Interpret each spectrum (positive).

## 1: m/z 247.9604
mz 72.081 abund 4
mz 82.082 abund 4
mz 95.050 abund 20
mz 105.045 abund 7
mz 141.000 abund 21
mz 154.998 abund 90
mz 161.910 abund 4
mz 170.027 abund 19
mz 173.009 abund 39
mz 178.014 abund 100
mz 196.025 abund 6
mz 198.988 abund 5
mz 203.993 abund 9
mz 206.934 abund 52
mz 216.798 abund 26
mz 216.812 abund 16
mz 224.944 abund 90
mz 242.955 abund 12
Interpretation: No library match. No formula scored well. The spectrum may be mixed. RT = 23.7 min Collision energy 35.

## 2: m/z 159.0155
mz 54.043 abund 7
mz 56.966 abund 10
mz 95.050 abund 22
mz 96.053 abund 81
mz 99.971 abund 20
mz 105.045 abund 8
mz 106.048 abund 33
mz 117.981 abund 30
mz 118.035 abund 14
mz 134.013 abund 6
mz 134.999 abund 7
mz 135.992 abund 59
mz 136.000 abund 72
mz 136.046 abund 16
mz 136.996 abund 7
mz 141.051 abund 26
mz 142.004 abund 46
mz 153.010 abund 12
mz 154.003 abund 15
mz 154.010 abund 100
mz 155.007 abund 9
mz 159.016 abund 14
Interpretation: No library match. No formula scored well. The spectrum may be mixed. RT = 23.6 min Collision energy 35.

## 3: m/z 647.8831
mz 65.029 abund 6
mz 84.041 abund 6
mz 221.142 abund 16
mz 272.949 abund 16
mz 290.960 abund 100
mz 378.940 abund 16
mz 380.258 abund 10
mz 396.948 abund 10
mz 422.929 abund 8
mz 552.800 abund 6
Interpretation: Reads as inorganic or metal-containing ion. Estimated probability 0.80. RT = 23.1 min Collision energy 35.

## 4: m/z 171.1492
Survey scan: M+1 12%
mz 55.055 abund 3
mz 72.045 abund 43 "C3H6NO+"
mz 83.086 abund 14 "C6H11+"
mz 86.060 abund 4 "C4H8NO+"
mz 89.071 abund 59 "C3H9N2O+"
mz 95.049 abund 3
mz 96.053 abund 4
mz 125.107 abund 85 "C7H13N2+"
mz 130.933 abund 12
mz 148.045 abund 3
mz 148.943 abund 20
mz 154.086 abund 4
mz 166.954 abund 6
mz 171.149 abund 100 "C9H19N2O+ precursor"
Interpretation: C9H19N2O+; most likely C9H18N2O as [M+H]+. No structure assigned. Estimated probability 0.77. RT = 24.0 min Collision energy 35.

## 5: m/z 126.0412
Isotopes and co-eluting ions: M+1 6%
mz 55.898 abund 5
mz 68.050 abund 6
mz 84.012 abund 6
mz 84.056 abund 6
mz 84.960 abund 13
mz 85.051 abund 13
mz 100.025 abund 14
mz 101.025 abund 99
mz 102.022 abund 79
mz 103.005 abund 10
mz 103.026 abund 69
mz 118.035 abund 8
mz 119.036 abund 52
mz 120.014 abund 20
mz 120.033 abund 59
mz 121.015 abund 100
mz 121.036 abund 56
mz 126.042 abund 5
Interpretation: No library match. No formula scored well. Low-mass fragments fit 68.050 C4H6N+. RT = 23.4 min Collision energy 35.

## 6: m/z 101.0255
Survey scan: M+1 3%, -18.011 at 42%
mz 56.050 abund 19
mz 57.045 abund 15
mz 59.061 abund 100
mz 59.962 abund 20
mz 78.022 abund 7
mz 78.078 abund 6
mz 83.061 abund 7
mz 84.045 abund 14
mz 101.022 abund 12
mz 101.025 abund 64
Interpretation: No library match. No formula scored well. RT = 23.8 min Collision energy 35.

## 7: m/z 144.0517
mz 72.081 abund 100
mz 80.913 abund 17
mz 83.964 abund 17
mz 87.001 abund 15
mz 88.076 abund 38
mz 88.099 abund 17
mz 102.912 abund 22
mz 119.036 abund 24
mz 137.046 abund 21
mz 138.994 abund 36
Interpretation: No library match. No formula scored well. The spectrum may be mixed. RT = 23.2 min Collision energy 35.

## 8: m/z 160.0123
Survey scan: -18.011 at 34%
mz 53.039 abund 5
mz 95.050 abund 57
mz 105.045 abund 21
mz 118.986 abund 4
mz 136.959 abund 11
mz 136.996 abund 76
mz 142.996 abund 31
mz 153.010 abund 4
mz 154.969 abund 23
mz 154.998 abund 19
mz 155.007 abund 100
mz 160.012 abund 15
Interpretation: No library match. No formula scored well. RT = 23.2 min Collision energy 35.

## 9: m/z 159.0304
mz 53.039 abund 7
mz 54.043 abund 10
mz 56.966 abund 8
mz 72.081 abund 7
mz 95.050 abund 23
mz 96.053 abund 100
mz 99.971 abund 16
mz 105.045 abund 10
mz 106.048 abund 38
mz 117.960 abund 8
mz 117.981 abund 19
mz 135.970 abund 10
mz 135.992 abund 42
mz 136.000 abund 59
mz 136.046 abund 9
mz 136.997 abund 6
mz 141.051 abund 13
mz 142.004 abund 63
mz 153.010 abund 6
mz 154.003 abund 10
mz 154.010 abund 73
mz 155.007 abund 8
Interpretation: The ion is C6H8NO2S+. What was isolated is the M+1 isotope of that ion. The spectrum may be mixed. RT = 22.8 min Collision energy 35.

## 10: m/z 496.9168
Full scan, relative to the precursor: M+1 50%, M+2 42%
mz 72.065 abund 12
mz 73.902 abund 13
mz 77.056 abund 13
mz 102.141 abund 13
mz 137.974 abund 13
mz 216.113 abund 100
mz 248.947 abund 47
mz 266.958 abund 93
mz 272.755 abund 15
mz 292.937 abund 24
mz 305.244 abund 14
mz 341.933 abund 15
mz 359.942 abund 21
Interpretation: Reads as inorganic or metal-containing ion. Estimated probability 0.65. RT = 23.4 min Collision energy 35.

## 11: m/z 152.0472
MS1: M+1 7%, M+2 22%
mz 58.066 abund 15 "C3H8N+"
mz 59.074 abund 21
mz 101.026 abund 1
mz 129.015 abund 1
mz 129.020 abund 2
mz 147.031 abund 1
mz 152.047 abund 100 "C6H11KNO+ precursor"
Interpretation: C6H11KNO+; most likely C6H11NO as [M+K]+. No structure assigned. Another ion of the same compound would help confirm this. Estimated probability 0.74. RT = 22.6 min Collision energy 35.

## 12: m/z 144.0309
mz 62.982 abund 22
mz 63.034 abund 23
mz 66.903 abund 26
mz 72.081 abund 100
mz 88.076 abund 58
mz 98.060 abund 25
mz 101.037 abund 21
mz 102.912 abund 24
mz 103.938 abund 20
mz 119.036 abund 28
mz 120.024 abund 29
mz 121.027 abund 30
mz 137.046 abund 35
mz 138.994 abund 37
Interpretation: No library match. No formula scored well. The spectrum may be mixed. RT = 23.3 min Collision energy 35.

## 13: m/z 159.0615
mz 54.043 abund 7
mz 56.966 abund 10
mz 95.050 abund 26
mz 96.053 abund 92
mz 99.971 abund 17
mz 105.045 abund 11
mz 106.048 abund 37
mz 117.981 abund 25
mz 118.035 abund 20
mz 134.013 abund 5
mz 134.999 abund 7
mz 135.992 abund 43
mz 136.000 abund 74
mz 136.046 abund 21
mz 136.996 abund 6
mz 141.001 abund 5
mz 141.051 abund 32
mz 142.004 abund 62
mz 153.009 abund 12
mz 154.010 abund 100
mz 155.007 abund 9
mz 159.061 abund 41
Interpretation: Likely magnesium adduct ion: MgC4H11N2O3+. Estimated probability 0.65. The spectrum may be mixed. RT = 24.1 min Collision energy 35.

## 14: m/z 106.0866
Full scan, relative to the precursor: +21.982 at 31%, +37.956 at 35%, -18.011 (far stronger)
mz 63.096 abund 16
mz 64.956 abund 100
mz 70.066 abund 67 "C4H8N+"
mz 88.076 abund 72 "C4H10NO+"
mz 106.087 abund 90 "C4H12NO2+ precursor"
Interpretation: [M+H]+ of C4H11NO2: Diethanolamine, OCCNCCO. Estimated probability 0.96. RT = 23.8 min Collision energy 35.
Candidates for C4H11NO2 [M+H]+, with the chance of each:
- Diethanolamine, OCCNCCO: 0.96
- other: 0.04

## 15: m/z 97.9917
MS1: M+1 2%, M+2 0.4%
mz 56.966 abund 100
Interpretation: Reads as inorganic or metal-containing ion. A better scan would help confirm this. Estimated probability 0.78. RT = 24.0 min Collision energy 35.

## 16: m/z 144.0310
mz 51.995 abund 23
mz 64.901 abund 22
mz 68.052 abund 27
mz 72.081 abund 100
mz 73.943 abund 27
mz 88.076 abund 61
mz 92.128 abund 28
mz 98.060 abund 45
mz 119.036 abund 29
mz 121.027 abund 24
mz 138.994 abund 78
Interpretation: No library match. No formula scored well. The spectrum may be mixed. RT = 24.0 min Collision energy 35.

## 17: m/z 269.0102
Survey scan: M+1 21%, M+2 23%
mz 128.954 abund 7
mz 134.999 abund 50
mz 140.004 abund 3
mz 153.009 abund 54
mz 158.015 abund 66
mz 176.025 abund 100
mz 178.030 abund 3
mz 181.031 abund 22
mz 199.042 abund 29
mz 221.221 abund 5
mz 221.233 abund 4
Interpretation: Reads as metal adduct ion. Estimated probability 0.51. RT = 23.4 min Collision energy 35.

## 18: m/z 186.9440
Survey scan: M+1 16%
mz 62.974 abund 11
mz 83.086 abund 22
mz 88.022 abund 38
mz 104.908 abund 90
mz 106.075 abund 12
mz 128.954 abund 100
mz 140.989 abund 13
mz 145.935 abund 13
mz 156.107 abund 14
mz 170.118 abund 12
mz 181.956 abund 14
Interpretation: Reads as inorganic or metal-containing ion. Estimated probability 0.80. RT = 22.9 min Collision energy 35.

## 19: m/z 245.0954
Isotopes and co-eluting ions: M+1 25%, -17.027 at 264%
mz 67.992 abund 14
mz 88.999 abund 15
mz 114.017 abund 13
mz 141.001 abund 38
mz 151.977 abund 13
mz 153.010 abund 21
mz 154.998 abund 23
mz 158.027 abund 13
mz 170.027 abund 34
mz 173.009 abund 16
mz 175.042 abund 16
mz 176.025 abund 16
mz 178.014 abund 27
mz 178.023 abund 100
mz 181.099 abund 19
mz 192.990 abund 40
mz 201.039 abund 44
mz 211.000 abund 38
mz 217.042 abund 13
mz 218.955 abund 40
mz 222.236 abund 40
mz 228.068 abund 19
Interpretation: The ion is C10H17N2O3S+. Another ion of the same compound would help confirm this. Some main peaks are unassigned, so the spectrum may be mixed. RT = 24.0 min Collision energy 35.

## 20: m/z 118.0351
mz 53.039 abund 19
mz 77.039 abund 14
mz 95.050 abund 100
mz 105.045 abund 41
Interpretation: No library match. No formula scored well. The spectrum may be mixed. RT = 23.7 min Collision energy 35.

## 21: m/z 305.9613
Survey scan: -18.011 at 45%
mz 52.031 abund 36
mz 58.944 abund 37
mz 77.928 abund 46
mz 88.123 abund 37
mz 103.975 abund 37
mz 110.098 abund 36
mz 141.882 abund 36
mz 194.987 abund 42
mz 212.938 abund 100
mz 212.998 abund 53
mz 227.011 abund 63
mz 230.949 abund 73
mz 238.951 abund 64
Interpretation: Reads as inorganic or metal-containing ion. Estimated probability 0.65. RT = 23.9 min Collision energy 35.

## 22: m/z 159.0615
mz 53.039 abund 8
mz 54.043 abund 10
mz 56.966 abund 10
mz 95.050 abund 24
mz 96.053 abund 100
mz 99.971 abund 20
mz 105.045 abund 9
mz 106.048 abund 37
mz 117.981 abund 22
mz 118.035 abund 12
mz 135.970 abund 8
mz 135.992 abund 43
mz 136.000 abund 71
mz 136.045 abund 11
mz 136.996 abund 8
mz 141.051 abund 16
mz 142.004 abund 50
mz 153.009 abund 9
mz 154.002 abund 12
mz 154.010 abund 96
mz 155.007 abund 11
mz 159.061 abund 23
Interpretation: Likely magnesium adduct ion: MgC4H11N2O3+. Estimated probability 0.65. The spectrum may be mixed. RT = 23.0 min Collision energy 35.

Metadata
MS platform: Q Exactive
Study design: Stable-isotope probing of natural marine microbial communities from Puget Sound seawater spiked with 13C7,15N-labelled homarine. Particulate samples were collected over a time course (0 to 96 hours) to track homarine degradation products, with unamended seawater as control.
Method: HILIC positive mode DDA
Run type: standard
Material: standard mix of compounds in water
Sample metadata: sample source: Standards; chromatography: HILIC; SeQuant ZIC- pHILIC (150 x 2.1mm,5um)
Project: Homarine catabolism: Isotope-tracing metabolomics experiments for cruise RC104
